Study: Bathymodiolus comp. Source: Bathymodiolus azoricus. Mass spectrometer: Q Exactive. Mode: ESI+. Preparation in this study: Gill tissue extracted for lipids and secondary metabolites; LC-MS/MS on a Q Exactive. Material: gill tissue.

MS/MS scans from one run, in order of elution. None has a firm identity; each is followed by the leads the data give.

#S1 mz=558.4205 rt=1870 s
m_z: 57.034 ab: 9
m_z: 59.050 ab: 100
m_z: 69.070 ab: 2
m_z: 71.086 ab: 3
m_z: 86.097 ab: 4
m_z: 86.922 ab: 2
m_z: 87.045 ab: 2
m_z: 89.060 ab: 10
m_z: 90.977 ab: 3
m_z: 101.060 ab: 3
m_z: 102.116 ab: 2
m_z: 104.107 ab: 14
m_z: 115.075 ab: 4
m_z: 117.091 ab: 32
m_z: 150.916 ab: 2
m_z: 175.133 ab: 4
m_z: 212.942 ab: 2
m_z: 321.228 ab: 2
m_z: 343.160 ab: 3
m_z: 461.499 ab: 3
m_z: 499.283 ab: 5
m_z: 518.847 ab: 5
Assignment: [M+NH4]+ of C27H56O10; best candidate, uncertain: PPG (9), CC(O)COC(C)COC(C)COC(C)COC(C)COC(C)COC(C)COC(C)COC(C)CO. Class: Organooxygen compounds.
Peak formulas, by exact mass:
m/z 117.091 C6H13O2+
m/z 89.060 C4H9O2+
m/z 59.050 C3H7O+
m/z 57.034 C3H5O+
Candidates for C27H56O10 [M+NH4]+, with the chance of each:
PPG (9), CC(O)COC(C)COC(C)COC(C)COC(C)COC(C)COC(C)COC(C)COC(C)CO 0.57
something else 0.43

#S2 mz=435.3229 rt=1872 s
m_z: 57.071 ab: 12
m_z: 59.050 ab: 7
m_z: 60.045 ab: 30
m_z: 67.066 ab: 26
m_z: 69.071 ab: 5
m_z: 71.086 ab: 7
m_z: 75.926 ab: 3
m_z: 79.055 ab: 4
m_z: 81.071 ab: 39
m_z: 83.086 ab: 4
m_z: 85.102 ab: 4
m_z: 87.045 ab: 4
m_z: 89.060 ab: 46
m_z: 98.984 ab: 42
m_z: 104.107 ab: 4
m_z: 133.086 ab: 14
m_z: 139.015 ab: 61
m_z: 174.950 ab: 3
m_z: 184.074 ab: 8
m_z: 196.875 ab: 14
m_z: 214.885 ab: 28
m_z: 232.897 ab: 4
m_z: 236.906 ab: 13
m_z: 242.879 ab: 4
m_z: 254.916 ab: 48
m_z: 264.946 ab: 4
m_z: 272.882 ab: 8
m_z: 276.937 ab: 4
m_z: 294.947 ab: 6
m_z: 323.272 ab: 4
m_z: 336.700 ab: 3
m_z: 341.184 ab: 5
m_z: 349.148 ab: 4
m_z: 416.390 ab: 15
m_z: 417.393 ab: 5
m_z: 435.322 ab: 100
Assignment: C28H44NaO2+; most likely C28H44O2 as [M+Na]+. No structure assigned. This ion alone may not settle the call.
Peak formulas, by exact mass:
m/z 435.322 precursor
m/z 87.045 C4H7O2+
m/z 85.102 C6H13+
m/z 83.086 C6H11+
m/z 81.071 C6H9+
m/z 79.055 C6H7+
m/z 71.086 C5H11+
m/z 59.050 C3H7O+
m/z 57.071 C4H9+

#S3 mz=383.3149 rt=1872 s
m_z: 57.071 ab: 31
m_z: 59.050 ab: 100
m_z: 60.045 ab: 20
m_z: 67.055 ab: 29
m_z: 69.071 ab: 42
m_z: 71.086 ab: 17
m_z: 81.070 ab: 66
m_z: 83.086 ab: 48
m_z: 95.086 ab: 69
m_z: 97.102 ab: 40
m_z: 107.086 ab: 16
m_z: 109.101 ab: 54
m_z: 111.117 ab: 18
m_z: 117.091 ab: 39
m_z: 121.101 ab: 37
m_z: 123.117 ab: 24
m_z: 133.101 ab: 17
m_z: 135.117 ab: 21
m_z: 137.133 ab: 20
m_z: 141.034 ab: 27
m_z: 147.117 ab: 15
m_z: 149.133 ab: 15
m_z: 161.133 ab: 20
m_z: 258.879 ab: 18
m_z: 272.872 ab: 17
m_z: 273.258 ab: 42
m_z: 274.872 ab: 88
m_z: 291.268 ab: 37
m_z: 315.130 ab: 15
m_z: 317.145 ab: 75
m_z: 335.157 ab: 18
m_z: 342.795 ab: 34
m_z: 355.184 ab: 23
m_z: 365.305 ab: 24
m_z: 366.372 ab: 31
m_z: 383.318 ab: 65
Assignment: A weak lead: MG 20:2, C23H42O4, [M+H]+.
Peak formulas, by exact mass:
m/z 383.318 precursor
m/z 365.305 C23H41O3+ (H2O lost)
m/z 291.268 C20H35O+ (C3H8O3 lost)
m/z 273.258 C20H33+
m/z 161.133 C12H17+
m/z 149.133 C11H17+
m/z 147.117 C11H15+
m/z 137.133 C10H17+
m/z 135.117 C10H15+
m/z 133.101 C10H13+
m/z 123.117 C9H15+
m/z 121.101 C9H13+
m/z 117.091 C6H13O2+
m/z 111.117 C8H15+
m/z 109.101 C8H13+
m/z 107.086 C8H11+
m/z 97.102 C7H13+
m/z 95.086 C7H11+
m/z 83.086 C6H11+
m/z 81.070 C6H9+
m/z 71.086 C5H11+
m/z 69.071 C5H9+
m/z 67.055 C5H7+
m/z 59.050 C3H7O+
m/z 57.071 C4H9+
